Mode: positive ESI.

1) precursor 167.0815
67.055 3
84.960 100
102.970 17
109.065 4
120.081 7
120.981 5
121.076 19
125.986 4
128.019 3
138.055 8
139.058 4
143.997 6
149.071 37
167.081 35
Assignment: Likely formula C8H10N2O2 ([M+H]+, ion C8H11N2O2+). Some main peaks are unassigned, so the spectrum may be mixed. RT = 88 s

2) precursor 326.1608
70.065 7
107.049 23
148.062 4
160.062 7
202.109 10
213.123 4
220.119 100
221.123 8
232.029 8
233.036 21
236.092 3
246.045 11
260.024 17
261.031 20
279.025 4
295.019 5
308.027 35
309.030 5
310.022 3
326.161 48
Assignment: Tentative composition C17H20N5O2+. (p = 0.57). RT = 89 s.
Peaks: m/z 70.065 C4H8N+; m/z 107.049 C7H7O+; m/z 148.062 C6H6N5+; m/z 160.062 C7H6N5+; m/z 202.109 C10H12N5+; m/z 220.119 C10H14N5O+; m/z 326.161 C17H20N5O2+ precursor
Structure candidates for C17H19N5O2 [M+H]+, most likely first: Oc1ccccc1CN1CCC(n2nnc3cccnc32)C(O)C1 (in silico) (0.11); other (0.89)

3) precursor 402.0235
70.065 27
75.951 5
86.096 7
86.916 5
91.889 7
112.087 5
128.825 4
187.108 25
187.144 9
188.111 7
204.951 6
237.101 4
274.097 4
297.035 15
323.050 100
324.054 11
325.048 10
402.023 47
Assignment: [M+K]+ of C10H17N7O2S3; best candidate, uncertain: CC1N=C(CCSCc2csc(N=C(N)N)n2)NS(=O)(=O)N1. Another ion of the same compound would help confirm this. (p = 0.51). RT = 90 s.
Peaks: m/z 70.065 C4H8N+; m/z 86.096 C5H12N+; m/z 112.087 C5H10N3+; m/z 204.951 C3H6KN2O2S2+; m/z 297.035 C8H14KN6S2+; m/z 323.050 C10H16KN6S2+ (loss of HNO2S); m/z 402.023 C10H17KN7O2S3+ precursor

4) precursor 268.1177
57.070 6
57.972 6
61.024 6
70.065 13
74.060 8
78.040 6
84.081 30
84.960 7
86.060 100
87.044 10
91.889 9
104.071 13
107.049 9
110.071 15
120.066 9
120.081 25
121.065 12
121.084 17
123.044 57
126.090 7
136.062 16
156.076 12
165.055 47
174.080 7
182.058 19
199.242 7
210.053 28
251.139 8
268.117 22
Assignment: Likely formula C13H17NO5 ([M+H]+, ion C13H18NO5+). Likely class: Carboxylic acids and derivatives. (p = 0.77). RT = 91 s.
Peaks: m/z 57.070 C4H9+; m/z 70.065 C4H8N+; m/z 74.060 C3H8NO+; m/z 84.081 C5H10N+; m/z 86.060 C4H8NO+; m/z 87.044 C4H7O2+; m/z 104.071 C4H10NO2+; m/z 107.049 C7H7O+; m/z 120.066 C4H10NO3+; m/z 120.081 C8H10N+; m/z 121.065 C8H9O+; m/z 123.044 C7H7O2+; m/z 126.090 C7H12NO+; m/z 165.055 C9H9O3+; m/z 182.058 C9H10O4+•; m/z 210.053 C10H10O5+•; m/z 268.117 C13H18NO5+ precursor

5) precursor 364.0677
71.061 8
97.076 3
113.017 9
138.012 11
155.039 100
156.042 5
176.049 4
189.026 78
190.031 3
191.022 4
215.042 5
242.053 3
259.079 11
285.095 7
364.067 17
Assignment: [M+H]+ of C10H17N7O2S3; best candidate, uncertain: CC1N=C(CCSCc2csc(N=C(N)N)n2)NS(=O)(=O)N1. Likely class: Azoles. (p = 0.64). RT = 91 s.
Peaks: m/z 71.061 C3H7N2+; m/z 113.017 C4H5N2S+; m/z 138.012 C5H4N3S+; m/z 155.039 C5H7N4S+; m/z 189.026 C5H9N4S2+; m/z 215.042 C7H11N4S2+; m/z 259.079 C8H15N6S2+; m/z 285.095 C10H17N6S2+ (loss of HNO2S); m/z 364.067 C10H18N7O2S3+ precursor
Structure candidates for C10H17N7O2S3 [M+H]+, most likely first: CC1N=C(CCSCc2csc(N=C(N)N)n2)NS(=O)(=O)N1 (0.64); other (0.36)

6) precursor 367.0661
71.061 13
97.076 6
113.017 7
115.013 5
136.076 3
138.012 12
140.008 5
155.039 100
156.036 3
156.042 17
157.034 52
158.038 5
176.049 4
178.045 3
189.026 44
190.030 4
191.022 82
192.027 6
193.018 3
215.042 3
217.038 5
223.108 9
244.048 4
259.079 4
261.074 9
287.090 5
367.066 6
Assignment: Small ions: 97.076 C5H9N2+, 71.061 C3H7N2+. RT = 92 s

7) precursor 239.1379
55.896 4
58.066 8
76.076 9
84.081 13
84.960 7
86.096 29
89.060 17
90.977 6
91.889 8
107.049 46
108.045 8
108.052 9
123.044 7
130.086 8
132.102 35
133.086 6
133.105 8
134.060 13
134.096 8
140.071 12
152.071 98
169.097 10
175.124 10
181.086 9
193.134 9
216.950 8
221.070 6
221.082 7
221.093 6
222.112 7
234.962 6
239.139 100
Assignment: Likely formula C12H18N2O3 ([M+H]+, ion C12H19N2O3+). This scan alone may not settle the call. (p = 0.83). RT = 95 s.
Peaks: m/z 58.066 C3H8N+; m/z 76.076 C3H10NO+; m/z 84.081 C5H10N+; m/z 86.096 C5H12N+; m/z 107.049 C7H7O+; m/z 108.045 C6H6NO+; m/z 123.044 C7H7O2+; m/z 130.086 C6H12NO2+; m/z 132.102 C6H14NO2+; m/z 134.060 C8H8NO+; m/z 134.096 C9H12N+; m/z 140.071 C7H10NO2+ (loss of C5H9NO); m/z 152.071 C8H10NO2+ (loss of C4H9NO); m/z 169.097 C8H13N2O2+ (loss of C4H6O); m/z 181.086 C10H13O3+ (loss of C2H6N2); m/z 193.134 C11H17N2O+ (loss of CH2O2); m/z 222.112 C12H16NO3+ (loss of NH3); m/z 239.139 C12H19N2O3+ precursor

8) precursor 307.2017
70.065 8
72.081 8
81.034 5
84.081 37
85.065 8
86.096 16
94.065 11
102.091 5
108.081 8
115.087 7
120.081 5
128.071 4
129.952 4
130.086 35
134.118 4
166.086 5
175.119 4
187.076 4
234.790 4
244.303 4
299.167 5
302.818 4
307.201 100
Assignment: Tentative composition C17H27N2O3+. The call may need more than this one scan. (p = 0.71). RT = 106 s.
Peaks: m/z 70.065 C4H8N+; m/z 72.081 C4H10N+; m/z 81.034 C5H5O+; m/z 84.081 C5H10N+; m/z 85.065 C5H9O+; m/z 86.096 C5H12N+; m/z 94.065 C6H8N+; m/z 102.091 C5H12NO+; m/z 108.081 C7H10N+; m/z 115.087 C5H11N2O+; m/z 120.081 C8H10N+; m/z 128.071 C6H10NO2+; m/z 130.086 C6H12NO2+; m/z 134.118 C6H16NO2+; m/z 166.086 C9H12NO2+; m/z 307.201 C17H27N2O3+ precursor

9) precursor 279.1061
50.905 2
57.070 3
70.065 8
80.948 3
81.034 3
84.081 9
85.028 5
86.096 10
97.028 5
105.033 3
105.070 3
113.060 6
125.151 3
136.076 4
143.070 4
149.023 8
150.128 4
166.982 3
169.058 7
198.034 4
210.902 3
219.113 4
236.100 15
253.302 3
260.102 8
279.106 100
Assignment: Tentative composition C10H16N4NaO4+. (p = 0.53). RT = 107 s.
Peaks: m/z 57.070 C4H9+; m/z 70.065 C4H8N+; m/z 81.034 C5H5O+; m/z 84.081 C5H10N+; m/z 85.028 C4H5O2+; m/z 86.096 C5H12N+; m/z 97.028 C5H5O2+; m/z 105.033 C7H5O+; m/z 105.070 C8H9+; m/z 113.060 C6H9O2+; m/z 136.076 C8H10NO+; m/z 143.070 C7H11O3+; m/z 149.023 C8H5O3+; m/z 169.058 C5H10N2NaO3+; m/z 236.100 C9H15N3NaO3+ (loss of HNCO); m/z 279.106 C10H16N4NaO4+ precursor

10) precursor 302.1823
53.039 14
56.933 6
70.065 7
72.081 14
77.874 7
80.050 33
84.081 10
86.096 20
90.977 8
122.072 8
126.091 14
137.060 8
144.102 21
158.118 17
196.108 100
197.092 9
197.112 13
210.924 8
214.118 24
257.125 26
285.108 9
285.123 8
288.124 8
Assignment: Neutral losses: C2H7N to 257.125. Small ions: 158.118 C8H16NO2+, 144.102 C7H14NO2+, 126.091 C7H12NO+, 122.072 C6H8N3+, 86.096 C5H12N+, 84.081 C5H10N+, 80.050 C5H6N+, 72.081 C4H10N+, 70.065 C4H8N+, 53.039 C4H5+. Possible markers: 86.096 (leucine or isoleucine immonium). Tentative formulas, best first: C12H24N5O4+, score 0.43. RT = 107 s

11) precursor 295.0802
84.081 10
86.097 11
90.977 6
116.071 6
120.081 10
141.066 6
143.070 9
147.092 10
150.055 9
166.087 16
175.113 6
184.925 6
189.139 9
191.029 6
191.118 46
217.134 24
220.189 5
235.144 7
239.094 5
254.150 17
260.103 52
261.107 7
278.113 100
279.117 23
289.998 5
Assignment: Small ions: 147.092 C9H11N2+, 143.070 C7H11O3+, 141.066 C6H9N2O2+, 120.081 C8H10N+, 116.071 C5H10NO2+, 86.097 C5H12N+, 84.081 C5H10N+. RT = 108 s

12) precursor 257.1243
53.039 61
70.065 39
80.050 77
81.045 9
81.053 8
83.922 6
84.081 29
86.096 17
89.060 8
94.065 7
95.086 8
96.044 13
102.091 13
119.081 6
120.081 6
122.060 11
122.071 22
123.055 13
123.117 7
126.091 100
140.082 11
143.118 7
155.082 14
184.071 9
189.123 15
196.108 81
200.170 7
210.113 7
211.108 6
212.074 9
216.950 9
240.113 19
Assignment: Likely formula C10H16N4O4 ([M+H]+, ion C10H17N4O4+). (p = 0.77). RT = 110 s.
Peaks: m/z 53.039 C4H5+; m/z 70.065 C4H8N+; m/z 80.050 C5H6N+; m/z 81.045 C4H5N2+; m/z 84.081 C5H10N+; m/z 86.096 C5H12N+; m/z 89.060 C4H9O2+; m/z 94.065 C6H8N+; m/z 95.086 C7H11+; m/z 96.044 C5H6NO+; m/z 102.091 C5H12NO+; m/z 119.081 C4H11N2O2+; m/z 120.081 C8H10N+; m/z 122.060 C7H8NO+; m/z 122.071 C6H8N3+; m/z 123.055 C6H7N2O+; m/z 126.091 C7H12NO+; m/z 140.082 C6H10N3O+; m/z 143.118 C7H15N2O+; m/z 155.082 C7H11N2O2+; m/z 184.071 C7H10N3O3+ (loss of C3H7NO); m/z 189.123 C8H17N2O3+ (loss of C2N2O); m/z 196.108 C9H14N3O2+ (loss of CH3NO2)

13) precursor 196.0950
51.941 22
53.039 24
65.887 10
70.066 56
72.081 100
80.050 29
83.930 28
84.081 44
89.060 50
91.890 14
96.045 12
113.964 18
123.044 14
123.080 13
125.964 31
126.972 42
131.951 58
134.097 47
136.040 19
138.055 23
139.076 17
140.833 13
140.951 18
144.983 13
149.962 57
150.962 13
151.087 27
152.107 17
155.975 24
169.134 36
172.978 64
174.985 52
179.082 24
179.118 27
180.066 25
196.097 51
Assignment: Small ions: 152.107 C9H14NO+, 151.087 C8H11N2O+, 138.055 C7H8NO2+, 123.080 C8H11O+, 89.060 C4H9O2+, 84.081 C5H10N+, 72.081 C4H10N+, 70.066 C4H8N+, 53.039 C4H5+. Possible markers: 89.060 (polyethylene glycol unit), 84.081 (lysine or pipecolate immonium), 70.066 (proline immonium). RT = 111 s

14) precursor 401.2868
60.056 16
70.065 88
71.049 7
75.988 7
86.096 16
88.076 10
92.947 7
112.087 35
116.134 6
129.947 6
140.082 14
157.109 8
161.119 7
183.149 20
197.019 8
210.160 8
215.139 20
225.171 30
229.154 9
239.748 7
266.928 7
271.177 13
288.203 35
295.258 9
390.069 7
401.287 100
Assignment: [M+H]+ of C18H36N6O4; a weak lead is Arg-Ile-Ile, CCC(C)C(NC(=O)C(NC(=O)C(N)CCCN=C(N)N)C(C)CC)C(=O)O or something close to it. Likely class: Polypeptides. (p = 0.52). RT = 114 s.
Peaks: m/z 70.065 C4H8N+; m/z 71.049 C4H7O+; m/z 86.096 C5H12N+; m/z 88.076 C4H10NO+; m/z 112.087 C5H10N3+; m/z 140.082 C6H10N3O+; m/z 157.109 C6H13N4O+; m/z 183.149 C10H19N2O+; m/z 210.160 C11H20N3O+; m/z 215.139 C10H19N2O3+; m/z 225.171 C11H21N4O+; m/z 229.154 C11H21N2O3+; m/z 271.177 C12H23N4O3+; m/z 288.203 C12H26N5O3+; m/z 401.287 C18H37N6O4+ precursor
Structure candidates for C18H36N6O4 [M+H]+, most likely first: Arg-Ile-Ile, CCC(C)C(NC(=O)C(NC(=O)C(N)CCCN=C(N)N)C(C)CC)C(=O)O (0.10); Arg-Leu-Leu, CC(C)CC(NC(=O)C(CC(C)C)NC(=O)C(N)CCCN=C(N)N)C(=O)O (0.05); Arg-Leu-Ile, CCC(C)C(NC(=O)C(CC(C)C)NC(=O)C(N)CCCN=C(N)N)C(=O)O (0.04); other (0.81)

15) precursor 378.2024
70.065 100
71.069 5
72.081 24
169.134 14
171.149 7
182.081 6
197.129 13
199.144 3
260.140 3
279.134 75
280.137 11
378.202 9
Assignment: [M+H]+ of C19H27N3O5; a weak lead is Val-Pro-Tyr, CC(C)C(N)C(=O)N1CCCC1C(=O)NC(Cc1ccc(O)cc1)C(=O)O or something close to it. Likely class: Carboxylic acids and derivatives. (p = 0.66). RT = 118 s.
Peaks: m/z 70.065 C4H8N+; m/z 72.081 C4H10N+; m/z 169.134 C9H17N2O+; m/z 171.149 C9H19N2O+; m/z 182.081 C9H12NO3+; m/z 197.129 C10H17N2O2+; m/z 279.134 C14H19N2O4+ (loss of C5H9NO); m/z 378.202 C19H28N3O5+ precursor
Structure candidates for C19H27N3O5 [M+H]+, most likely first: Val-Pro-Tyr, CC(C)C(N)C(=O)N1CCCC1C(=O)NC(Cc1ccc(O)cc1)C(=O)O (0.66); other (0.34)

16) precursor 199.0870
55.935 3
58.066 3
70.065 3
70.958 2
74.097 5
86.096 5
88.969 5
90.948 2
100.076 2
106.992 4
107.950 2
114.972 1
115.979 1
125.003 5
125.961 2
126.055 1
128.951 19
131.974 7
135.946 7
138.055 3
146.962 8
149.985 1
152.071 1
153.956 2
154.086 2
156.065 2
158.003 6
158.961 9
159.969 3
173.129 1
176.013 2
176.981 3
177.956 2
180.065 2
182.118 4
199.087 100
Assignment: Small ions: 58.066 C3H8N+. RT = 119 s

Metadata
Organism or sample type: Homo sapiens
Instrument: Q Exactive
Study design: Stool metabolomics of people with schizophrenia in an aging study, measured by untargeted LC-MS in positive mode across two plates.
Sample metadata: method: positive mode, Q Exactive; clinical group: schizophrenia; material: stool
Dataset: Schizophrenia and aging study
Accession: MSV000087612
